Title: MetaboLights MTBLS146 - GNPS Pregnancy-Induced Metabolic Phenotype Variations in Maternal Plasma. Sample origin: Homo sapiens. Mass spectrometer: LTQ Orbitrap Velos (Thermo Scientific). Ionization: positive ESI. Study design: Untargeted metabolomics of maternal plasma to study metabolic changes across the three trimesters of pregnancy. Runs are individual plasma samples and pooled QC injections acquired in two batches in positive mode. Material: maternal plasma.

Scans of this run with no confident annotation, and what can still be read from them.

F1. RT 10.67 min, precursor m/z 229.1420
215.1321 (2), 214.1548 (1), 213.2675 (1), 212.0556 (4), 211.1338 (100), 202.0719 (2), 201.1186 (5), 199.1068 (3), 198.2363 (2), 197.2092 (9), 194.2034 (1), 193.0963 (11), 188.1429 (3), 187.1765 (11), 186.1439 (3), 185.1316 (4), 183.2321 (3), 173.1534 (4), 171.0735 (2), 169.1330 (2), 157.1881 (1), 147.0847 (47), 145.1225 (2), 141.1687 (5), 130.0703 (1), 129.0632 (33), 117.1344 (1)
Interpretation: Ion formula probably C12H21O4+. This scan alone may not settle the call. Some main peaks are unassigned, so the spectrum may be mixed.

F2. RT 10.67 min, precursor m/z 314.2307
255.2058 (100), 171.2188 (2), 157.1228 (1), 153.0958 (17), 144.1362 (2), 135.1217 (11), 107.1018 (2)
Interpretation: Ion formula probably C17H32NO4+. This scan alone may not settle the call. Some main peaks are unassigned, so the spectrum may be mixed.

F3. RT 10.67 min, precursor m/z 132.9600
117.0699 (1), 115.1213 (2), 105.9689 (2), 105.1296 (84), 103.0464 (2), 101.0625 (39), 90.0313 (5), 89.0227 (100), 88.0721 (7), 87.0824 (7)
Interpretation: Reads as inorganic or metal-containing ion. This scan alone may not settle the call.

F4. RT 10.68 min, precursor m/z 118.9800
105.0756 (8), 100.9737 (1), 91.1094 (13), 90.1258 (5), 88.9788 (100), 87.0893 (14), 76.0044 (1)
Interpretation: Reads as inorganic or metal-containing ion. This scan alone may not settle the call.

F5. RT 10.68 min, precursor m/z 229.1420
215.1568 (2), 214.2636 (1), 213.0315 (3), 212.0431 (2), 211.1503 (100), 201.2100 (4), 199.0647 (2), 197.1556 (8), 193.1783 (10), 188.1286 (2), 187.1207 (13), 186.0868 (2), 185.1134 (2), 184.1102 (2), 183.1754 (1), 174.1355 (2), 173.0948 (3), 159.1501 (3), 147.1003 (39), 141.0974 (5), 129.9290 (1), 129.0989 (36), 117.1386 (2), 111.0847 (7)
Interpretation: Ion formula probably C12H21O4+. This scan alone may not settle the call. Some main peaks are unassigned, so the spectrum may be mixed.

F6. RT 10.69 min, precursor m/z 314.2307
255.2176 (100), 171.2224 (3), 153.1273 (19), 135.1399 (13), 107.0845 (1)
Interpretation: Ion formula probably C17H32NO4+. This scan alone may not settle the call.
Peak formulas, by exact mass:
  m/z 153.1273 C10H17O+

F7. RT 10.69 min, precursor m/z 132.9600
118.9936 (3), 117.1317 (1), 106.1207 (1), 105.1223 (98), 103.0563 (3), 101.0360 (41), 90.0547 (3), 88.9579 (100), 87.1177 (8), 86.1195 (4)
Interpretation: Reads as inorganic or metal-containing ion. This scan alone may not settle the call.

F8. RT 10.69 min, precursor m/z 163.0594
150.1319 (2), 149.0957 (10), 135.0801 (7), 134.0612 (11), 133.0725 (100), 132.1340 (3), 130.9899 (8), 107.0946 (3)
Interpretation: Ion formula probably C6H11O5+. This scan alone may not settle the call. Some main peaks are unassigned, so the spectrum may be mixed.

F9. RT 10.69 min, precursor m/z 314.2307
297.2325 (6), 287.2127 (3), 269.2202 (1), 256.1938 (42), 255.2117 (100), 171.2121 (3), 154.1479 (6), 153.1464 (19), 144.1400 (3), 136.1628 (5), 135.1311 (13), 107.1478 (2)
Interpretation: Ion formula probably C17H32NO4+. This scan alone may not settle the call. Some main peaks are unassigned, so the spectrum may be mixed.

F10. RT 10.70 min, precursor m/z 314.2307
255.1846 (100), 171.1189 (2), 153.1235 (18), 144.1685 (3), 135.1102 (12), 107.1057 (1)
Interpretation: Ion formula probably C17H32NO4+. This scan alone may not settle the call.

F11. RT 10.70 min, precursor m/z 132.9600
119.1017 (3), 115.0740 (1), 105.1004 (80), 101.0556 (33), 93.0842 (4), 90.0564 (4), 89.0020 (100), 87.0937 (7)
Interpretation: Reads as inorganic or metal-containing ion. This scan alone may not settle the call.

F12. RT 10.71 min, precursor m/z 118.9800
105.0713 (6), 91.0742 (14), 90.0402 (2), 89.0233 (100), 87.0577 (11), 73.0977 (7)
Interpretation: Reads as inorganic or metal-containing ion. This scan alone may not settle the call.

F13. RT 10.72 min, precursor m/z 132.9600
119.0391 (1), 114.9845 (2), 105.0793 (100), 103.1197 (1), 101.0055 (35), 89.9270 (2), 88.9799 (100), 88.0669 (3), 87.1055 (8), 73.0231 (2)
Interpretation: Reads as inorganic or metal-containing ion. This scan alone may not settle the call.

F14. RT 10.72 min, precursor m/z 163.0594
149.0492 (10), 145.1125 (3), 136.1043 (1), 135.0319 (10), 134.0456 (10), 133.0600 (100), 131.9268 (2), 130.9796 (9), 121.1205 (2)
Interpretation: Ion formula probably C6H11O5+. This scan alone may not settle the call. Some main peaks are unassigned, so the spectrum may be mixed.

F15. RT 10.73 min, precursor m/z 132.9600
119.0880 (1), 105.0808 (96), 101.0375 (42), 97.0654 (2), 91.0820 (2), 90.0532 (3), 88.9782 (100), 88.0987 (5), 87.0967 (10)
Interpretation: Reads as inorganic or metal-containing ion. This scan alone may not settle the call.
